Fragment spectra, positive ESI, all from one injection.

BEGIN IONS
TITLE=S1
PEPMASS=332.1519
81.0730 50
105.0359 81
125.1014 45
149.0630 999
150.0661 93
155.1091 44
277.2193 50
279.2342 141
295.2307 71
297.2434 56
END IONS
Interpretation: Tentative composition C18H22NO5+. A better scan would help confirm this. Some main peaks are unassigned, so the spectrum may be mixed. It comes off at 319 s.

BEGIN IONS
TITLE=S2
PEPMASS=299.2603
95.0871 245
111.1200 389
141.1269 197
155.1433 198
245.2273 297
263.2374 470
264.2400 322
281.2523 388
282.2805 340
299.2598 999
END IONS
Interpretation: The ion is C18H35O3+. It comes off at 329 s.

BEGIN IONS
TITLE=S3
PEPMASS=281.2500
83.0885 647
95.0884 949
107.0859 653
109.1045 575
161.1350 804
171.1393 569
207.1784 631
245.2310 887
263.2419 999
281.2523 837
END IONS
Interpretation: The ion is C18H33O2+. Some main peaks are unassigned, so the spectrum may be mixed. It comes off at 331 s.

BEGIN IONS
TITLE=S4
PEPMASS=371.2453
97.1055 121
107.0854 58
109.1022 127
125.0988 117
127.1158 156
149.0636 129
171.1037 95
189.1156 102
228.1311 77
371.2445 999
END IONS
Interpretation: Tentative composition C20H35O6+. Another ion of the same compound would help confirm this. It comes off at 333 s.

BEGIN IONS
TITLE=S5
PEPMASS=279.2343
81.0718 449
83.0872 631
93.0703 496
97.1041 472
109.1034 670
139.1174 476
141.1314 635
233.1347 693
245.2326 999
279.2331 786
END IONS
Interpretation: Fragments with one fitting formula: 109.1034 C8H13+, 83.0872 C6H11+, 81.0718 C6H9+. It comes off at 336 s.

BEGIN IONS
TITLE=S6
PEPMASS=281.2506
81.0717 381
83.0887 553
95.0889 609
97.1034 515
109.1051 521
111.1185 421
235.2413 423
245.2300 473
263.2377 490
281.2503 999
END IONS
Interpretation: The ion is C18H33O2+. It comes off at 336 s.

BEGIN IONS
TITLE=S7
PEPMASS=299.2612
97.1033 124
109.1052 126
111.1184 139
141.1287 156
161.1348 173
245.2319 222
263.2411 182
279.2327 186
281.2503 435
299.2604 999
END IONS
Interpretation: The ion is C18H35O3+. It comes off at 338 s.

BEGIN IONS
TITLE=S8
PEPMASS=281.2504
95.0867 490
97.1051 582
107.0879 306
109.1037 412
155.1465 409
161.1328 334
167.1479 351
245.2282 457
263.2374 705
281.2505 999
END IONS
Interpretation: Tentatively the lipid FA 18:2 (C18H32O2, [M+H]+). It comes off at 338 s.

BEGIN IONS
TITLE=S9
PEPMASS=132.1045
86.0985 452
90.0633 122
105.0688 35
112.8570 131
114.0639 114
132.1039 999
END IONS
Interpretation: Mass differences fit CH2O2 to 86.0985. Fragments with one fitting formula: 86.0985 C5H12N+. It comes off at 338 s.

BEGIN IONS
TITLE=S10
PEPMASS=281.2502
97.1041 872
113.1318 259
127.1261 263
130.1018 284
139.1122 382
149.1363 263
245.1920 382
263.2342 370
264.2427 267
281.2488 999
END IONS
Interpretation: Tentative composition C18H33O2+. It comes off at 339 s.

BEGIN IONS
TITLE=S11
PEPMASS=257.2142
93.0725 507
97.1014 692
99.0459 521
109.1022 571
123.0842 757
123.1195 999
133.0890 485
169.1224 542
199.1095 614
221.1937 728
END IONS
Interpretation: The ion is C15H29O3+. A better scan would help confirm this. Some main peaks are unassigned, so the spectrum may be mixed. It comes off at 339 s.

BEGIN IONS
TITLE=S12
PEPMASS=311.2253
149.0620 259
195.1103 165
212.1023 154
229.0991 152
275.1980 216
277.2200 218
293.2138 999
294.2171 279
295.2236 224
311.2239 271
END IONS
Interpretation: Tentative composition C18H31O4+. It comes off at 340 s.

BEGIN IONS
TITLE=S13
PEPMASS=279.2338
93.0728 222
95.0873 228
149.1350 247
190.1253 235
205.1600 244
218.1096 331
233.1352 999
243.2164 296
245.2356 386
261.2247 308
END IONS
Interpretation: Tentative composition C18H31O2+. Some main peaks are unassigned, so the spectrum may be mixed. It comes off at 341 s.

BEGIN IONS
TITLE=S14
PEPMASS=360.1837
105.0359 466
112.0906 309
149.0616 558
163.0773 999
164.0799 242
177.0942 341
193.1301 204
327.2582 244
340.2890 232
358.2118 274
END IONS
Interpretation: Tentative composition C20H26NO5+. It comes off at 341 s.

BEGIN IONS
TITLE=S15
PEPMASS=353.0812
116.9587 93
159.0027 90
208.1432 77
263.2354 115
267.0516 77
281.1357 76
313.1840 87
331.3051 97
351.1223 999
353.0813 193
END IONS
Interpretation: Not annotated. It comes off at 342 s.

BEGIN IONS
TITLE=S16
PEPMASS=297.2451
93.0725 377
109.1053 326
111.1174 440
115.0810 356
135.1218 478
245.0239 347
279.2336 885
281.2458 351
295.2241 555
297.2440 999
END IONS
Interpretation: Tentative composition C18H33O3+. Some main peaks are unassigned, so the spectrum may be mixed. It comes off at 342 s.

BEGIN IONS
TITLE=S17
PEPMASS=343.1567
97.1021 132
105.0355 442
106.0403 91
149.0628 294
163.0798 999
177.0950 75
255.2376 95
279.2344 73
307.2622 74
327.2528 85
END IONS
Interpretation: The ion is C20H23O5+. Some main peaks are unassigned, so the spectrum may be mixed. It comes off at 343 s.

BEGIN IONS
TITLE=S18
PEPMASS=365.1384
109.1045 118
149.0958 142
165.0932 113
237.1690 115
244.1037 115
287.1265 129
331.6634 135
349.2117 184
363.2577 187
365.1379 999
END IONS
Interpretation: The ion is C20H22NaO5+. Another ion of the same compound would help confirm this. It comes off at 344 s.

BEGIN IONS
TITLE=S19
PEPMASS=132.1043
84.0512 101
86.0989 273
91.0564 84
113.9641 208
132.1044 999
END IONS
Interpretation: The ion is C6H14NO2+. A better scan would help confirm this. It comes off at 345 s.

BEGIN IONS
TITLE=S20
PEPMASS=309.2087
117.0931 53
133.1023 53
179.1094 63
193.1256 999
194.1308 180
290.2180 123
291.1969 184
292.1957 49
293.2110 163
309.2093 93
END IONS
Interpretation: Tentatively the lipid FA 18:4;O2 (C18H28O4, [M+H]+). It comes off at 346 s.
Fragment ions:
309.2093 = C18H29O4+ (precursor)
291.1969 = C18H27O3+ loss of H2O
193.1256 = C12H17O2+
179.1094 = C11H15O2+
133.1023 = C10H13+
117.0931 = C6H13O2+

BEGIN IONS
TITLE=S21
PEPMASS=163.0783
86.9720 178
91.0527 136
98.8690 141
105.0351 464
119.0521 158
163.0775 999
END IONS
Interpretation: Tentative composition C10H11O2+. A better scan would help confirm this. It comes off at 346 s.

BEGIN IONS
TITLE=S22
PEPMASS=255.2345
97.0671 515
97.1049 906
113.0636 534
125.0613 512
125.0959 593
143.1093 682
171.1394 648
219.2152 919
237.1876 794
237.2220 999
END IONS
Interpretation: The ion is C16H31O2+. It comes off at 349 s.

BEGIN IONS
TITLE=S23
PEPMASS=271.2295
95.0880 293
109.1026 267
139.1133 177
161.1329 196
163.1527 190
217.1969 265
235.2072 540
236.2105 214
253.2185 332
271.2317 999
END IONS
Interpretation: Tentative composition C16H31O3+. It comes off at 351 s.

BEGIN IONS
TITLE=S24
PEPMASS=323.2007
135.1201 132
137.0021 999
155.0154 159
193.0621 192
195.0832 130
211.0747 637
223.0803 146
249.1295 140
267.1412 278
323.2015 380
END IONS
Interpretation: Tentatively butyl 3-dibutoxyphosphorylpropanoate, CCCCOC(=O)CCP(=O)(OCCCC)OCCCC (C15H31O5P, [M+H]+). A better scan would help confirm this. It comes off at 351 s.
Ranked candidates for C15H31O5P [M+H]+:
68% butyl 3-dibutoxyphosphorylpropanoate, CCCCOC(=O)CCP(=O)(OCCCC)OCCCC
32% none of these
Fragment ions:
323.2015 = C15H32O5P+ (precursor)
249.1295 = C11H22O4P+ loss of C4H10O
211.0747 = C7H16O5P+
193.0621 = C7H14O4P+
137.0021 = C3H6O4P+

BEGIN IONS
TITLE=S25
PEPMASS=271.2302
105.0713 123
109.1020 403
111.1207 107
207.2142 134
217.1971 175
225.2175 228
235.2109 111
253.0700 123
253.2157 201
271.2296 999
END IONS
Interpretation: Tentative composition C16H31O3+. A better scan would help confirm this. It comes off at 355 s.

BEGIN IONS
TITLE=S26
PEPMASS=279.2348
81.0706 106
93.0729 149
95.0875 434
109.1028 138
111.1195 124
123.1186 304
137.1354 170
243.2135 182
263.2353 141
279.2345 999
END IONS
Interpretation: The ion is C18H31O2+. It comes off at 360 s.
Fragment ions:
279.2345 = C18H31O2+ (precursor)
243.2135 = C18H27+ loss of 2 H2O
123.1186 = C9H15+
111.1195 = C8H15+
109.1028 = C8H13+
95.0875 = C7H11+
81.0706 = C6H9+

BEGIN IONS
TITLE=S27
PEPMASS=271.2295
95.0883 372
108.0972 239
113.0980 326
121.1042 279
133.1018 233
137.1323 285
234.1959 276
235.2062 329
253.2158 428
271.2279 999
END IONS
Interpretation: Tentative composition C16H31O3+. It comes off at 361 s.

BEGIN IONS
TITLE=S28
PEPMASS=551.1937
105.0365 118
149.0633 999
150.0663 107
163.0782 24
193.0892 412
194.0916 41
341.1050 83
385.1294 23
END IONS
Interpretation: Tentative composition C30H31O10+. Another ion of the same compound would help confirm this. Some main peaks are unassigned, so the spectrum may be mixed. It comes off at 362 s.

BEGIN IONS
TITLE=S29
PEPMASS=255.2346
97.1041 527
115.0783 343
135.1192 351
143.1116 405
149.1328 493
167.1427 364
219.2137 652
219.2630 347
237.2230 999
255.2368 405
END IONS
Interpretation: The ion is C16H31O2+. Some main peaks are unassigned, so the spectrum may be mixed. It comes off at 372 s.

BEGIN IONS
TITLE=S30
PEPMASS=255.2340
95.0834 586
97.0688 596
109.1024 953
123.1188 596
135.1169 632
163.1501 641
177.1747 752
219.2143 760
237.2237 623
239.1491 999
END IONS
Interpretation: The ion is C16H31O2+. Some main peaks are unassigned, so the spectrum may be mixed. It comes off at 374 s.

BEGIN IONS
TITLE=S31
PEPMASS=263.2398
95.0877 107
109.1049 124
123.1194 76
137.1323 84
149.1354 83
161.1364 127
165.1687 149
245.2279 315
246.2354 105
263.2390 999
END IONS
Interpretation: The ion is C18H31O+. It comes off at 375 s.

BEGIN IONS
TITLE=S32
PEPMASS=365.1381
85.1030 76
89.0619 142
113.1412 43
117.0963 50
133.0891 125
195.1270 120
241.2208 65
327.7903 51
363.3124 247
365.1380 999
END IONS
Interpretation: Tentative composition C20H22NaO5+. Another ion of the same compound would help confirm this. It comes off at 389 s.

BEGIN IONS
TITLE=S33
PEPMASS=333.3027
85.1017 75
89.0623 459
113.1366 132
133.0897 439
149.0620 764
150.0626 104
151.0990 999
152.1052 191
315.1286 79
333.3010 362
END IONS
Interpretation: Tentative composition C19H41O4+. A better scan would help confirm this. Some main peaks are unassigned, so the spectrum may be mixed. It comes off at 411 s.

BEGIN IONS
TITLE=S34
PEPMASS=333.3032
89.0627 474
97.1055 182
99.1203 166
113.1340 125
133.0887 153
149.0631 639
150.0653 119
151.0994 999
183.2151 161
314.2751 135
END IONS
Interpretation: Tentative composition C19H41O4+. A better scan would help confirm this. Some main peaks are unassigned, so the spectrum may be mixed. It comes off at 413 s.

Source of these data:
Sample origin: Homo sapiens
Mass spectrometer: maXis
Preparation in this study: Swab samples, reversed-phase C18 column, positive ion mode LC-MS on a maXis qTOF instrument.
Method: C18 column, positive mode, maXis
Material: swab, eye
Project: Surferbiome Morocco
Accession: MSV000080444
